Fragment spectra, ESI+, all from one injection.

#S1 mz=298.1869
strong (>30%): 87.0445 [C4H7O2+] 89.0602 [C4H9O2+] 103.0393 [C4H7O3+] 133.0860 [C6H13O3+] 207.1254 [C12H17NO2+•] 235.1209 253.1275 [C10H21O7+ (C2H7N lost)]
medium (5-30%): 95.0506 241.1089 257.0143
What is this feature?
Best ion formula, uncertain: C12H28NO7+. tR 0.9 min.

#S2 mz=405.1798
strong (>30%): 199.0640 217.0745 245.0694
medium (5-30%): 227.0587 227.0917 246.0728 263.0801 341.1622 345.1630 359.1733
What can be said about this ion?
Tentative formulas, best first: C16H29N4O6S+, score 0.33. tR 1.0 min.

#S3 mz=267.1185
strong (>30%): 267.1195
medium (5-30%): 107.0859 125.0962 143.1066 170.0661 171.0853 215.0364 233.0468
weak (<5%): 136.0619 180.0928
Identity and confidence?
Fragments with one fitting formula: 143.1066 C8H15O2+, 136.0619 C5H6N5+, 125.0962 C8H13O+, 107.0859 C8H11+. tR 1.0 min.

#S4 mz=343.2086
strong (>30%): 183.0991 [C8H16NaO3+]
medium (5-30%): 125.0962 [C8H13O+] 181.0493 184.1026 193.0493 203.0221
weak (<5%): 143.1063 [C8H15O2+] 163.0752 [C10H11O2+] 217.0738 327.1181
Annotation?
Best ion formula, uncertain: C16H32NaO6+. tR 1.0 min.

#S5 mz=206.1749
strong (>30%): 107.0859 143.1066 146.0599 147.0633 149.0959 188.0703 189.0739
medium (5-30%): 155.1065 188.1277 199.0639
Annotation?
Best ion formula, uncertain: C10H24NO3+. Some main peaks are unassigned, so the spectrum may be mixed. tR 1.0 min.

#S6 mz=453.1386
strong (>30%): 123.0442 [C7H7O2+] 139.0389 [C7H7O3+]
medium (5-30%): 140.0423 147.0439 [C9H7O2+] 165.0546 [C9H9O3+] 207.0650 [C11H11O4+] 291.0858 [C15H15O6+] 292.0894
weak (<5%): 124.0475 151.0387 [C8H7O3+]
Which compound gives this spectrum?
[M+H]+ of C21H24O11; a weak lead is Catechin 7-O-glucopyranoside, OCC1OC(Oc2cc(O)c3c(c2)OC(c2ccc(O)c(O)c2)C(O)C3)C(O)C(O)C1O or something close to it. Class: Flavonoids. tR 1.0 min.
Possible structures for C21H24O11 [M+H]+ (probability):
- Catechin 7-O-glucopyranoside, OCC1OC(Oc2cc(O)c3c(c2)OC(c2ccc(O)c(O)c2)C(O)C3)C(O)C(O)C1O 0.50
- Catechin-5-O-glucoside, OCC1OC(Oc2cc(O)cc3c2CC(O)C(c2ccc(O)c(O)c2)O3)C(O)C(O)C1O 0.17
- Catechin 4'-O-glucopyranoside, OCC1OC(Oc2ccc(C3Oc4cc(O)cc(O)c4CC3O)cc2O)C(O)C(O)C1O 0.07
- Catechin 3'-glucoside, OCC1OC(Oc2cc(C3Oc4cc(O)cc(O)c4CC3O)ccc2O)C(O)C(O)C1O 0.05
- none of these 0.21

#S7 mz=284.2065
strong (>30%): 89.0602 [C4H9O2+] 133.0859 [C6H13O3+] 239.1486 [C10H23O6+ (C2H7N lost)]
medium (5-30%): 151.0964 [C6H15O4+] 177.1120 240.1519
weak (<5%): 134.0893 195.1226 [C8H19O5+ (C4H11NO lost)]
What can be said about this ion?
[M+NH4]+ of C12H26O6; best candidate, uncertain: 3,6,9,12,15-Pentaoxaheptadecan-1-ol, CCOCCOCCOCCOCCOCCO. Class: Organooxygen compounds. tR 1.0 min.
Possible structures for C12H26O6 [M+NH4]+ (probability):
- 3,6,9,12,15-Pentaoxaheptadecan-1-ol, CCOCCOCCOCCOCCOCCO 0.55
- none of these 0.45

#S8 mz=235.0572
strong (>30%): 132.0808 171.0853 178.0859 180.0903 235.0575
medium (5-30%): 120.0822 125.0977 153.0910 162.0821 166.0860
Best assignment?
No confident match or formula. tR 1.0 min.

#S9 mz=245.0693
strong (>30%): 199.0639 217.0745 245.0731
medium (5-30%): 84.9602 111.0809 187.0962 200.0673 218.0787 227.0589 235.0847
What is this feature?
Reads as metal adduct ion. A better scan would help confirm this. tR 1.0 min.

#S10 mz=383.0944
strong (>30%): 383.0943 [precursor]
medium (5-30%): 140.0679 185.0419 [C6H10NaO5+] 221.0417 [C9H10NaO5+]
weak (<5%): 103.0402 127.0394 [C6H7O3+] 186.0453 222.0481 225.1129 [C12H17O4+] 305.1572
What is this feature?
Likely COc1cc(C(=O)OC2OC(CO)C(O)C(O)C2O)cc(O)c1OC or a close isomer (C15H20O10, [M+Na]+). tR 1.1 min.
Possible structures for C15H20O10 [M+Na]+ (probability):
- Benzoic acid + 1O, 2MeO, O-Hex, COc1cc(C(=O)OC2OC(CO)C(O)C(O)C2O)cc(OC)c1O 0.11
- Glucosyringic acid, COc1cc(C(=O)O)cc(OC)c1OC1OC(CO)C(O)C(O)C1O 0.10
- COc1cc(C(=O)OC2OC(CO)C(O)C(O)C2O)cc(O)c1OC 0.06
- none of these 0.73

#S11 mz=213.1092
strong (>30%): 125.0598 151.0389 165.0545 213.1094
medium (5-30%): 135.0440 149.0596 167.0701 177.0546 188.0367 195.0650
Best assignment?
Best ion formula, uncertain: C9H18NaO4+. The call may need more than this one scan. tR 1.1 min.

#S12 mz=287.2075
strong (>30%): 182.1537 [C11H20NO+] 287.2072 [precursor]
medium (5-30%): 114.1028 [C5H12N3+] 123.0441 [C7H7O2+] 130.0974 [C5H12N3O+] 135.0440 [C8H7O2+] 139.0388 [C7H7O3+] 184.1695 [C11H22NO+] 228.1591 [C12H22NO3+ (CH5N3 lost)] 270.1806 [C13H24N3O3+ (NH3 lost)]
Best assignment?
Best ion formula, uncertain: C13H27N4O3+. tR 1.1 min.

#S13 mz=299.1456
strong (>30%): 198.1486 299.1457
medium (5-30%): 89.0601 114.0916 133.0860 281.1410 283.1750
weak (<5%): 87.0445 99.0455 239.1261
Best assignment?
Best ion formula, uncertain: C13H24NaO6+. A better scan would help confirm this. tR 1.1 min.

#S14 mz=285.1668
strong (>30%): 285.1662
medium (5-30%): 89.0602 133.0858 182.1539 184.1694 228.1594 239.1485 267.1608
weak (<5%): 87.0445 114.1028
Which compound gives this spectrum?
Fragments with one fitting formula: 133.0858 C6H13O3+, 114.1028 C5H12N3+, 89.0602 C4H9O2+, 87.0445 C4H7O2+. tR 1.1 min.

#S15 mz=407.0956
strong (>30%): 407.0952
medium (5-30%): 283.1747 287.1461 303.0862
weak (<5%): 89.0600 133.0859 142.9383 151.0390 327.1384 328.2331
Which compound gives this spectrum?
Mass differences fit SO3 to 327.1384. Fragments with one fitting formula: 133.0859 C6H13O3+, 89.0600 C4H9O2+. tR 1.2 min.

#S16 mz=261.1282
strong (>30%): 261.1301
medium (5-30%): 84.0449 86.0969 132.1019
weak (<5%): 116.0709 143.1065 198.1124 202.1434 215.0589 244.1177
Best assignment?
Fragments with one fitting formula: 143.1065 C8H15O2+, 132.1019 C6H14NO2+, 116.0709 C5H10NO2+, 86.0969 C5H12N+, 84.0449 C4H6NO+. tR 1.2 min.

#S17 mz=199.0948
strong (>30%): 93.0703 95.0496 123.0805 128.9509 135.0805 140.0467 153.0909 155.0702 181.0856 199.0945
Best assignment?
Best ion formula, uncertain: C8H16NaO4+. This ion alone may not settle the call. tR 1.2 min.

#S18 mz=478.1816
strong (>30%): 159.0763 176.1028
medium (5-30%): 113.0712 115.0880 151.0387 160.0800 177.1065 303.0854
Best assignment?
Fragments with one fitting formula: 159.0763 C6H11N2O3+, 113.0712 C5H9N2O+. tR 1.2 min.

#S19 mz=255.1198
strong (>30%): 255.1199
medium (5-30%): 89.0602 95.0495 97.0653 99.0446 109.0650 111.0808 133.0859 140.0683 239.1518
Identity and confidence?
Best ion formula, uncertain: C11H20NaO5+. The call may need more than this one scan. tR 1.2 min.

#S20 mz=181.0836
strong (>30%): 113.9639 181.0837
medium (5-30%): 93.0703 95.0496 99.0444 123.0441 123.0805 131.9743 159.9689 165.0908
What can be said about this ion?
Best ion formula, uncertain: C8H14NaO3+. The call may need more than this one scan. tR 1.2 min.

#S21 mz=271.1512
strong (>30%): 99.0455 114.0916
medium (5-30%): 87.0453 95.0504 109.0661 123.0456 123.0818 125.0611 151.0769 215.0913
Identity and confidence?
Reads as inorganic or metal-containing ion. A better scan would help confirm this. tR 1.2 min.

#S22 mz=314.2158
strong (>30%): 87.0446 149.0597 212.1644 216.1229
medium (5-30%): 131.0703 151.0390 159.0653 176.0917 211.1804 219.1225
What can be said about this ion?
Fragments with one fitting formula: 87.0446 C4H7O2+. tR 1.3 min.

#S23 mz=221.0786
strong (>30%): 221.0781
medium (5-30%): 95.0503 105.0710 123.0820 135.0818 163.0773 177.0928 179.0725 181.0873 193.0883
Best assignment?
Best ion formula, uncertain: C10H14NaO4+. A better scan would help confirm this. tR 1.3 min.

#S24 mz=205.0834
strong (>30%): 147.0415 [C7H8NaO2+ (C3H6O lost)] 205.0833 [precursor]
medium (5-30%): 123.0805 146.0599 148.0447 149.0959 178.0495 188.0701
weak (<5%): 81.0703 [C6H9+] 109.0649 [C7H9O+ (C3H5NaO2 lost)]
Which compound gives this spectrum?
Best ion formula, uncertain: C10H14NaO3+. tR 1.4 min.

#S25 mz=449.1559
strong (>30%): 130.0499 [C5H8NO3+] 147.0763 [C5H11N2O3+] 151.0389 [C8H7O3+] 303.0859 [C16H15O6+]
medium (5-30%): 84.0456 123.0441 [C7H7O2+] 139.0387 [C7H7O3+] 148.0799 304.0896 331.1717
Best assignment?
C21H25N2O9+; most likely C21H24N2O9 as [M+H]+. No structure assigned. tR 1.4 min.
Possible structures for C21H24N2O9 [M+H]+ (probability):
- NC(=O)CCC(NCc1c(O)cc(O)c2c1OC(c1ccc(O)c(O)c1)C(O)C2)C(=O)O (in silico) 0.15
- none of these 0.85

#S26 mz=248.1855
strong (>30%): 85.0653 [C5H9O+] 99.0445 [C5H7O2+] 167.1065 [C10H15O2+ (C2H11NO2 lost)] 185.1173 [C10H17O3+ (C2H9NO lost)]
medium (5-30%): 95.0859 [C7H11+] 107.0860 [C8H11+] 109.0663 125.0964 [C8H13O+] 149.0964 [C10H13O+ (C2H13NO3 lost)] 195.1013
Identity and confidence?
C12H26NO4+; most likely C12H22O4 as [M+NH4]+. No structure assigned. tR 1.4 min.

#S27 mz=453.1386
strong (>30%): 123.0442 [C7H7O2+] 139.0389 [C7H7O3+]
medium (5-30%): 85.0290 [C4H5O2+] 124.0476 140.0423 147.0439 [C9H7O2+] 165.0545 [C9H9O3+] 291.0859 [C15H15O6+]
weak (<5%): 127.0389 [C6H7O3+] 151.0393 [C8H7O3+]
Identity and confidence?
[M+H]+ of C21H24O11; a weak lead is Catechin 7-O-glucopyranoside, OCC1OC(Oc2cc(O)c3c(c2)OC(c2ccc(O)c(O)c2)C(O)C3)C(O)C(O)C1O or something close to it. Class: Flavonoids. tR 1.4 min.
Possible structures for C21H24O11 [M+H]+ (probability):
- Catechin 7-O-glucopyranoside, OCC1OC(Oc2cc(O)c3c(c2)OC(c2ccc(O)c(O)c2)C(O)C3)C(O)C(O)C1O 0.50
- Catechin-5-O-glucoside, OCC1OC(Oc2cc(O)cc3c2CC(O)C(c2ccc(O)c(O)c2)O3)C(O)C(O)C1O 0.17
- Catechin 4'-O-glucopyranoside, OCC1OC(Oc2ccc(C3Oc4cc(O)cc(O)c4CC3O)cc2O)C(O)C(O)C1O 0.07
- Catechin 3'-glucoside, OCC1OC(Oc2cc(C3Oc4cc(O)cc(O)c4CC3O)ccc2O)C(O)C(O)C1O 0.05
- none of these 0.21

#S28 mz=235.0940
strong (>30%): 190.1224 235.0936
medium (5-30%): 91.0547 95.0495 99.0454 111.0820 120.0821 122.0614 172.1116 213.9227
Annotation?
The ion is C11H16NaO4+. This ion alone may not settle the call. Some main peaks are unassigned, so the spectrum may be mixed. tR 1.4 min.

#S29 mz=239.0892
strong (>30%): 89.0602 [C4H9O2+] 221.0806 [C12H13O4+ (H2O lost)] 239.0925 [precursor]
medium (5-30%): 95.0496 [C6H7O+] 99.0444 [C5H7O2+] 133.0861 175.0751 [C11H11O2+ (CH2O2 + H2O lost)] 179.0701 [C10H11O3+ (C2H4O2 lost)] 181.0852 [C10H13O3+ (C2H2O2 lost)] 193.0856 [C11H13O3+ (CH2O2 lost)]
Annotation?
Best ion formula, uncertain: C12H15O5+. tR 1.4 min.

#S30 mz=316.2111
strong (>30%): 214.1435 [C11H20NO3+] 216.1228 [C10H18NO4+] 316.2113 [precursor]
medium (5-30%): 87.0446 [C4H7O2+] 139.0389 [C7H7O3+] 159.0667 176.0938 215.1472 217.1258 300.1047
What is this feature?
Best ion formula, uncertain: C16H30NO5+. tR 1.4 min.
Possible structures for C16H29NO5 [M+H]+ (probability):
- COC(=O)CCC(=O)OCCN1C(C)(C)CC(O)CC1(C)C 0.18
- C=C(CC(=O)OC)OOCCN1C(C)(C)CC(O)CC1(C)C 0.07
- CC1(C)CC(O)CC(C)(C)N1CCOC(=O)CCCC(=O)O (in silico) 0.04
- none of these 0.71

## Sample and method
Source given for the study: drinking fountain
Acquired on: Q Exactive
Preparation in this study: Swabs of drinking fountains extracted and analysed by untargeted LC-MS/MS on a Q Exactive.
Setting: public drinking fountain
Material: drinking fountain swab
Study: Wide MS Course Human Habitat Group 5
